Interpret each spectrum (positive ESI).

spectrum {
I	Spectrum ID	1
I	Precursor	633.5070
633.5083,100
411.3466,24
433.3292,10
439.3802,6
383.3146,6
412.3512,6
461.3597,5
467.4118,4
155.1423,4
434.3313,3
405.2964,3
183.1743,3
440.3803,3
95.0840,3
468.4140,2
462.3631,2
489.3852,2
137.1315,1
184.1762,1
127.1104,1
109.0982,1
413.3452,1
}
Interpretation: Fragments with one fitting formula: 155.1423 C10H19O+, 137.1315 C10H17+. Formula: undetermined. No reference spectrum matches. Observed at 13.1 min.

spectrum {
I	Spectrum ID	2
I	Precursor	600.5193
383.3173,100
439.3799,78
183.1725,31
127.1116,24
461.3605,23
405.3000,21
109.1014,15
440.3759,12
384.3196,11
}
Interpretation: Ion formula C35H70NO6+; adduct and structure open. A better scan would help confirm this. Observed at 12.3 min.

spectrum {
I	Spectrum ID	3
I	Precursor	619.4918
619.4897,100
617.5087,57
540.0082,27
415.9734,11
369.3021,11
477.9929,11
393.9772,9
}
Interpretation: Ion formula C36H68NaO6+; adduct and structure open. A better scan would help confirm this. Observed at 12.7 min.

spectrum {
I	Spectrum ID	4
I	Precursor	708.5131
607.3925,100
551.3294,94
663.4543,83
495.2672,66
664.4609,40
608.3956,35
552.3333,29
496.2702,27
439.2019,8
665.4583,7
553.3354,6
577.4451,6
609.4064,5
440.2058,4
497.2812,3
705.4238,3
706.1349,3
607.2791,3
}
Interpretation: Formula candidates: C37H75NO9P+ 0.15. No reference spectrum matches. Observed at 11.8 min.

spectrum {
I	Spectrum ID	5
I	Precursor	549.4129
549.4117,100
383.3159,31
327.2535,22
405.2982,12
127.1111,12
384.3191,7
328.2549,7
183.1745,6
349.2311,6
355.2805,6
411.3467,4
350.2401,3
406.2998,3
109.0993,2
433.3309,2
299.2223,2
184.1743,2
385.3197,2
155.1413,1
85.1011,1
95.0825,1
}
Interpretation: Best ion formula, uncertain: C31H58NaO6+. A better scan would help confirm this. Observed at 11.2 min.

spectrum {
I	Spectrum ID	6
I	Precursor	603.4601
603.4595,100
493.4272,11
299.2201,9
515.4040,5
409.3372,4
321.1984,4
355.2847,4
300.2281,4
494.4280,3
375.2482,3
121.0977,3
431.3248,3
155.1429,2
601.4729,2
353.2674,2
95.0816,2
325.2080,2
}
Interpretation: Ion formula C35H64NaO6+; adduct and structure open. Observed at 11.8 min.
Peak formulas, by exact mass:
  155.1429: C10H19O+
  299.2201: C17H31O4+
  321.1984: C17H30NaO4+
  353.2674: C21H37O4+
  375.2482: C21H36NaO4+
  409.3372: C27H46NaO+
  603.4595: C35H64NaO6+ precursor

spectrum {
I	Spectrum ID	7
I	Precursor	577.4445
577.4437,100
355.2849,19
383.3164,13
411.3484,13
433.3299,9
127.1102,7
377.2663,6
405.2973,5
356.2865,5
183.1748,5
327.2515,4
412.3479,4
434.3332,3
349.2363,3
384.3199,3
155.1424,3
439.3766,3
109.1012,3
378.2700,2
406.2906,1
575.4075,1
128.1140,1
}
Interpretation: Ion formula C33H62NaO6+; adduct and structure open. This ion alone may not settle the call. Observed at 11.7 min.

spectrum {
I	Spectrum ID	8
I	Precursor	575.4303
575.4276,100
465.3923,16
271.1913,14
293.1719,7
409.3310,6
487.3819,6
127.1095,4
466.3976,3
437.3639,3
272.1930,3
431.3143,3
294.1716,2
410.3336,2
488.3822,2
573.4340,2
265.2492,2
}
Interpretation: Best ion formula, uncertain: C33H60NaO6+. A better scan would help confirm this. Observed at 11.3 min.

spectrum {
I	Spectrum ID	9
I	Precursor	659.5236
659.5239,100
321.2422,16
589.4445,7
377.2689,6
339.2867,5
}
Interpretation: Best ion formula, uncertain: C41H71O6+. Observed at 11.5 min.
Peak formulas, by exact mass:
  321.2422: C20H33O3+
  339.2867: C21H39O3+
  589.4445: C36H61O6+
  659.5239: C41H71O6+ precursor

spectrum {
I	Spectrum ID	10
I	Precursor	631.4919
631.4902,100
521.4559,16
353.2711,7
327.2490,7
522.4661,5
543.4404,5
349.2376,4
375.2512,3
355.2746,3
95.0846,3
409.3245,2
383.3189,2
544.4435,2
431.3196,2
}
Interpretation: Best ion formula, uncertain: C37H68NaO6+. Observed at 12.5 min.

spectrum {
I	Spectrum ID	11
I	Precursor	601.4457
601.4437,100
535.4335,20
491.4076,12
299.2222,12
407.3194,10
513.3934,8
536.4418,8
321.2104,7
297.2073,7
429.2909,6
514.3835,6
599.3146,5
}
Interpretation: Best ion formula, uncertain: C35H62NaO6+. Observed at 11.4 min.
Peak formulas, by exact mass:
  429.2909: C25H42NaO4+
  491.4076: C31H55O4+
  513.3934: C33H53O4+
  535.4335: C33H59O5+
  536.4418: C33H60O5+•
  601.4437: C35H62NaO6+ precursor

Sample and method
Source given for the study: food metagenome
Mass spectrometer: maXis
Preparation in this study: Ethanol extraction of food; C18 reversed-phase UHPLC, Bruker maXis Impact QTOF, positive polarity LC-MS/MS.
Method: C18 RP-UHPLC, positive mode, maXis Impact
Extract: ethanol
Material: MILKY_WAY_Bar
Title: GFOP - Food - Plate23 candy complex
Repository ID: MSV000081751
